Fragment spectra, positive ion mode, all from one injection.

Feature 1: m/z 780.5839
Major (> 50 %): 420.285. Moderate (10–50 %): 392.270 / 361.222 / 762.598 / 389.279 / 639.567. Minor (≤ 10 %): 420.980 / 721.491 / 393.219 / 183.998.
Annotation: Best ion formula, uncertain: C45H83NO7P+. This scan alone may not settle the call. Estimated probability 0.70. Observed at 54.5 min.
Annotated peaks: m/z 639.567 C43H75O3+ (loss of C2H8NO4P); m/z 389.279 C21H42O4P+; m/z 361.222 C21H31NO4+•

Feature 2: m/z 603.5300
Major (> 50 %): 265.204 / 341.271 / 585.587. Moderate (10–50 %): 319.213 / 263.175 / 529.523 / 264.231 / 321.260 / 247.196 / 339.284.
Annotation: Best ion formula, uncertain: C39H71O4+. Observed at 54.6 min.

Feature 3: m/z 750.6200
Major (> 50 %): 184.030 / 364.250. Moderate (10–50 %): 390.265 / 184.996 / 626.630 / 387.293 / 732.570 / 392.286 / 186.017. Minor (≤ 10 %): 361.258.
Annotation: Best ion formula, uncertain: C45H84NO7+. This scan alone may not settle the call. Observed at 54.8 min.

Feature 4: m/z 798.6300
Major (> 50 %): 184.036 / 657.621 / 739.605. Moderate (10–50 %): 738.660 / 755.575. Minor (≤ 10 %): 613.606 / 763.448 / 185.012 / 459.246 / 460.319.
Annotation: Best ion formula, uncertain: C46H89NO7P+. This scan alone may not settle the call. Observed at 54.8 min.

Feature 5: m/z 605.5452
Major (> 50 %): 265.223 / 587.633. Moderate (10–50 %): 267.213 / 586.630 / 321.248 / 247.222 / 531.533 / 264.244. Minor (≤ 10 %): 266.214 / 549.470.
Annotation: Composition C39H73O4+; not identified further. This scan alone may not settle the call. Observed at 55.1 min.

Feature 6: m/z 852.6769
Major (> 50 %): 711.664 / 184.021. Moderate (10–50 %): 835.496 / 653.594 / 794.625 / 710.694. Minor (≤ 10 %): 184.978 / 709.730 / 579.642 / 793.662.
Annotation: Best ion formula, uncertain: C50H95NO7P+. This scan alone may not settle the call. Observed at 55.2 min.

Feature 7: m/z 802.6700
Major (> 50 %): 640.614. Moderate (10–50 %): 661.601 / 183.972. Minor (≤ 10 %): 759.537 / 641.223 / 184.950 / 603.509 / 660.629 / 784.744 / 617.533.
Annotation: Best ion formula, uncertain: C46H92NO9+. This scan alone may not settle the call. Observed at 55.2 min.

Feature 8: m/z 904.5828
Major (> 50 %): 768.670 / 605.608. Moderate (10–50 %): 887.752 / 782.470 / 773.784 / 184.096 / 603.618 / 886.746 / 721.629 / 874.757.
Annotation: Best ion formula, uncertain: C47H87NO13P+. This scan alone may not settle the call. Much of the strong signal is not assigned to this ion. Observed at 55.3 min.

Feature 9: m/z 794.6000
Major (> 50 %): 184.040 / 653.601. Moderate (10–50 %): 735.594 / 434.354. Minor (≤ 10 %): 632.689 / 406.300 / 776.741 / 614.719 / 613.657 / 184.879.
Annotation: Best ion formula, uncertain: C46H85NO7P+. This scan alone may not settle the call. Observed at 55.4 min.

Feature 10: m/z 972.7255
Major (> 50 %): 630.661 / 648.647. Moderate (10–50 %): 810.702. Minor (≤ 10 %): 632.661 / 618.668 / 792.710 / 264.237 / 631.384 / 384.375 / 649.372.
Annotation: Best ion formula, uncertain: C54H102NO13+. Class: Sphingolipids. This scan alone may not settle the call. Estimated probability 0.84. Observed at 55.7 min.
Annotated peaks: m/z 810.702 C53H94O5+•

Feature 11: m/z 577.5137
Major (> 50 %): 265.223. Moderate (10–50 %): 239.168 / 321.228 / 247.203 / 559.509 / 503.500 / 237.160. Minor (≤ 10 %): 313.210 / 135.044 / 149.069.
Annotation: Composition C37H69O4+; not identified further. This scan alone may not settle the call. Observed at 55.7 min.

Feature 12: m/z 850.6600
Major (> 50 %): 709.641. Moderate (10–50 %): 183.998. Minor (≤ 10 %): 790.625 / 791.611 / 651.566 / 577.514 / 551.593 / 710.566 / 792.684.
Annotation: Best ion formula, uncertain: C50H93NO7P+. Estimated probability 0.54. Observed at 55.7 min.
Annotated peaks: m/z 709.641 C48H85O3+ (loss of C2H8NO4P)

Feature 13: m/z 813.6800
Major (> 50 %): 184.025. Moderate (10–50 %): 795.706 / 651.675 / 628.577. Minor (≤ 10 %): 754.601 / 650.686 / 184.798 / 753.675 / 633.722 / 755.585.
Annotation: Best ion formula, uncertain: C47H94N2O6P+. This scan alone may not settle the call. Observed at 55.8 min.

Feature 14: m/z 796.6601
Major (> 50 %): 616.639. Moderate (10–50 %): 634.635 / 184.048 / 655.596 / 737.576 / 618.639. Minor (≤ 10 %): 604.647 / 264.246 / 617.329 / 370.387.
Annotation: Composition C47H90NO8+; not identified further. This scan alone may not settle the call. Observed at 55.8 min.

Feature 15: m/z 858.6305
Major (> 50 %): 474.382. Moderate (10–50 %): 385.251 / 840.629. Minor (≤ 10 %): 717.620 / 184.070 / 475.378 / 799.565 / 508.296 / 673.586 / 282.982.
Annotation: Composition C51H89NO7P+; not identified further. Class: Glycerophospholipids. This scan alone may not settle the call. Estimated probability 0.95. Observed at 56.0 min.
Annotated peaks: m/z 385.251 C28H33O+

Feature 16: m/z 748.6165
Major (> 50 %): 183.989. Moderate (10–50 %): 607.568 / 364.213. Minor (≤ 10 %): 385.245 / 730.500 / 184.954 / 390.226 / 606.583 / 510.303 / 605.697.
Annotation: Best ion formula, uncertain: C42H87NO7P+. This scan alone may not settle the call. Observed at 56.0 min.

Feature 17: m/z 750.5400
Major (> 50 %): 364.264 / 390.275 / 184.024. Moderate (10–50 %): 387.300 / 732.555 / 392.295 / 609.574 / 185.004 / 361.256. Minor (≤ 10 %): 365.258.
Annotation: Best ion formula, uncertain: C43H77NO7P+. This scan alone may not settle the call. Observed at 56.1 min.

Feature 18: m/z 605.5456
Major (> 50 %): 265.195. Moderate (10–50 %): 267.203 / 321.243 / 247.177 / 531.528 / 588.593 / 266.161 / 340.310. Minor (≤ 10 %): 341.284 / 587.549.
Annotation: Composition C39H73O4+; not identified further. This scan alone may not settle the call. Observed at 56.2 min.

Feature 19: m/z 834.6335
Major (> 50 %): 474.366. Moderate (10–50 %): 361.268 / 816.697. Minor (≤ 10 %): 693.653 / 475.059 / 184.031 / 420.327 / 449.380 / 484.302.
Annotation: Best ion formula, uncertain: C49H89NO7P+. This scan alone may not settle the call. Estimated probability 0.66. Observed at 56.6 min.
Annotated peaks: m/z 474.366 C26H53NO4P+

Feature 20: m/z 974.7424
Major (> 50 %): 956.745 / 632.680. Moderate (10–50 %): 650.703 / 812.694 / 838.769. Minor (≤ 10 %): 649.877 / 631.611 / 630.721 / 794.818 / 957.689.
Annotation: Best ion formula, uncertain: C54H104NO13+. Observed at 56.7 min.

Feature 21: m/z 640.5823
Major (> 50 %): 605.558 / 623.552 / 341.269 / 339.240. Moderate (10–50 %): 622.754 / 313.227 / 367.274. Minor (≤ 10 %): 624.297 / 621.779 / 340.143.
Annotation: Best ion formula, uncertain: C39H78NO5+. Observed at 56.9 min.

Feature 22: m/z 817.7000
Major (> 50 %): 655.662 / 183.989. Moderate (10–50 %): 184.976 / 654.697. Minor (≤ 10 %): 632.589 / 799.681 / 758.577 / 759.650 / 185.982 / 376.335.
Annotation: Best ion formula, uncertain: C47H96N2O6P+. What was isolated is the M+2 isotope of that ion. Observed at 56.9 min.

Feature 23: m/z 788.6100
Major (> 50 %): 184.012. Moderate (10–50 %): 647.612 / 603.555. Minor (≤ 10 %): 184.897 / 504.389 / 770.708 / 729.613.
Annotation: Best ion formula, uncertain: C44H87NO8P+. This scan alone may not settle the call. Estimated probability 0.77. Observed at 56.9 min.
Annotated peaks: m/z 603.555 C39H73NO3+•

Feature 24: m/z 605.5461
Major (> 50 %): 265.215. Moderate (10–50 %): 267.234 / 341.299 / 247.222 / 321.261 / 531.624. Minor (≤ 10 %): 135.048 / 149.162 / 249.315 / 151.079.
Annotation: Best ion formula, uncertain: C39H73O4+. Observed at 57.2 min.

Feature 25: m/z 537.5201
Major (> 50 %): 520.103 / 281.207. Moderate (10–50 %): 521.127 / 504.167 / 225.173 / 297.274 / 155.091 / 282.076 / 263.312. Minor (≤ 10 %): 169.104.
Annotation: Fragments with one fitting formula: 155.091 C6H11N4O+. Observed at 57.3 min.

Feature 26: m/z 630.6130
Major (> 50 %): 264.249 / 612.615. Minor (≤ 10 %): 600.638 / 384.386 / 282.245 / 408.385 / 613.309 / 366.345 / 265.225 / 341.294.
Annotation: Composition C42H80NO2+; not identified further. This scan alone may not settle the call. Much of the strong signal is not assigned to this ion. Observed at 57.3 min.

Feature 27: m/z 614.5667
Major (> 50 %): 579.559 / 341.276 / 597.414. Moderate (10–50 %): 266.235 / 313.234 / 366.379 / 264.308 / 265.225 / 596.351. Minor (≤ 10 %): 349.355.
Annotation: Best ion formula, uncertain: C37H76NO5+. Observed at 57.4 min.

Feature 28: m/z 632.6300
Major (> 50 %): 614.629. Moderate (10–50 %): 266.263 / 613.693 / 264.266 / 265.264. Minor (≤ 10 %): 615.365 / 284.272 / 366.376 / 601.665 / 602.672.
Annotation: Best ion formula, uncertain: C42H82NO2+. Observed at 57.4 min.

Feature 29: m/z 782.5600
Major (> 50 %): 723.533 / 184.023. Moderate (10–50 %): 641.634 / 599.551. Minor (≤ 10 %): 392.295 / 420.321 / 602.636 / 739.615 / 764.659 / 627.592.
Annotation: Best ion formula, uncertain: C42H82NNaO8P+. This scan alone may not settle the call. Observed at 57.4 min.

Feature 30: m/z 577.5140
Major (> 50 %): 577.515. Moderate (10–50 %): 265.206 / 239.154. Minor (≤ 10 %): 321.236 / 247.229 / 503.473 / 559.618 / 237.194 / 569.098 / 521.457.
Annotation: Composition C37H69O4+; not identified further. This scan alone may not settle the call. Observed at 57.8 min.

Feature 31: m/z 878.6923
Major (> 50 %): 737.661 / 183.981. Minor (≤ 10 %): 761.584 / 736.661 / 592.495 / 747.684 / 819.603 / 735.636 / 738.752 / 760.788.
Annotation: Best ion formula, uncertain: C52H97NO7P+. This scan alone may not settle the call. Observed at 57.9 min.

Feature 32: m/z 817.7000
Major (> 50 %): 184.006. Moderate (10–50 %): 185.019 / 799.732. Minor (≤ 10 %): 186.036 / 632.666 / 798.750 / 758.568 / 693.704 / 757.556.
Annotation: Best ion formula, uncertain: C47H96N2O6P+. What was isolated is the M+2 isotope of that ion. Observed at 57.9 min.

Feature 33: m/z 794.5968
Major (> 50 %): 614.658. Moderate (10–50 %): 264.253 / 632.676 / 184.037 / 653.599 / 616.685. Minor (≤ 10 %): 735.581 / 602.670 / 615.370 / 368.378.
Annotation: Best ion formula, uncertain: C46H85NO7P+. This scan alone may not settle the call. Estimated probability 0.75. Observed at 57.9 min.
Annotated peaks: m/z 614.658 C43H84N+ (loss of C3HO7P); m/z 184.037 C4H11NO5P+

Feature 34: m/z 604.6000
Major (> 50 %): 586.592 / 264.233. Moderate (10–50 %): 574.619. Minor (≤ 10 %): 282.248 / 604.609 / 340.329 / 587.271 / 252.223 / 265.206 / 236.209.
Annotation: Best ion formula, uncertain: C40H78NO2+. This scan alone may not settle the call. Observed at 58.2 min.

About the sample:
Sample origin: Homo sapiens
Acquired on: LTQ Orbitrap Velos
Study design: Lipidomics of human 2B4 cells mock-infected or infected with icSARS-CoV or the icSARS-CoV delta ORF6 mutant at MOI 5. Cells were harvested over a time course from 0 to 72 h post-infection, with replicates per group.
Preparation in this study: Lipids extracted from infected cells; LC-MS on LTQ Orbitrap Velos in positive ionization mode.
Time: 24 h post-infection
Dose: MOI 5
Treatment: icSARS-CoV delta ORF6 mutant infection
Strain: 2B4
Method: lipidomics, positive ionization, LTQ Orbitrap Velos
Material: cells
Study: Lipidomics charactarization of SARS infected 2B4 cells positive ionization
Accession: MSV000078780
